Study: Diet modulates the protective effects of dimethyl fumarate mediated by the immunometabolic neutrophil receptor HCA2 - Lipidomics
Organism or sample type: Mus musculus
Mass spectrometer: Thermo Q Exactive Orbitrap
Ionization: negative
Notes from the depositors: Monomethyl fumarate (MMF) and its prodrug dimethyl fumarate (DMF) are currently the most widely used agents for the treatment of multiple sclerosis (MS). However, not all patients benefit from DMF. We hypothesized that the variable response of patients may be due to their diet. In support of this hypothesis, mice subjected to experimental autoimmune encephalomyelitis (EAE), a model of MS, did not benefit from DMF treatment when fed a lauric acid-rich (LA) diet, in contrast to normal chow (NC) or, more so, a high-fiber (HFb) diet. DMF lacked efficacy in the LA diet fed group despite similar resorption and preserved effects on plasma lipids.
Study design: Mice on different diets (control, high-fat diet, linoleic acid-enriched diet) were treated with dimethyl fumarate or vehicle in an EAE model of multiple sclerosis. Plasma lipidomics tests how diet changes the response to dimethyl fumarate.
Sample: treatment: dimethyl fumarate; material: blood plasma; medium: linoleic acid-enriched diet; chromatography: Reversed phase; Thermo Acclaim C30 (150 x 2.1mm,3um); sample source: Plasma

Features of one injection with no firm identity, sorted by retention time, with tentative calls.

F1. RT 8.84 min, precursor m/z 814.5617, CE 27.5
dominant [over 70%]:
279.233 [C18H31O2-] 305.250 [C20H33O2-]
major [30 to 70%]:
91.973 241.218 [C15H29O2-] 267.233 [C17H31O2-] 291.234 [C19H31O2-]
minor [10 to 30%]:
99.860 255.234 [C16H31O2-] 277.216 538.825
Interpretation: Best ion formula, uncertain: C44H81NO10P-.

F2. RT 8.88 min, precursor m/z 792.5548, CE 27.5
dominant [over 70%]:
303.233 [C20H31O2-]
major [30 to 70%]:
281.249 [C18H33O2-]
minor [10 to 30%]:
91.973 259.244 [C19H31-] 279.233 [C18H31O2-] 305.248 [C20H33O2-]
trace [up to 10%]:
168.044 [C4H11NO4P-] 224.070 [C7H15NO5P-] 506.324 [C25H49NO7P-]
Interpretation: C45H79NO8P-; most likely C45H80NO8P as [M-H]-. No structure assigned.
Candidates for C45H80NO8P [M-H]-, with the chance of each: PE-NMe2(18:1(9Z)/20:4(5Z,8Z,11Z,14Z)), CCCCCC=CCC=CCC=CCC=CCCCC(=O)OC(COC(=O)CCCCCCCC=CCCCCCCCC)COP(=O)(O)OCCN(C)C (0.24); PE-NMe2(20:4(5Z,8Z,11Z,14Z)/18:1(9Z)), CCCCCC=CCC=CCC=CCC=CCCCC(=O)OCC(COP(=O)(O)OCCN(C)C)OC(=O)CCCCCCCC=CCCCCCCCC (0.14); other (0.62)

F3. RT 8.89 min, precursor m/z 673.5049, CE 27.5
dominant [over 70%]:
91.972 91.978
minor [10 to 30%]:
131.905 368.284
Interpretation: Reads as inorganic or metal-containing ion.
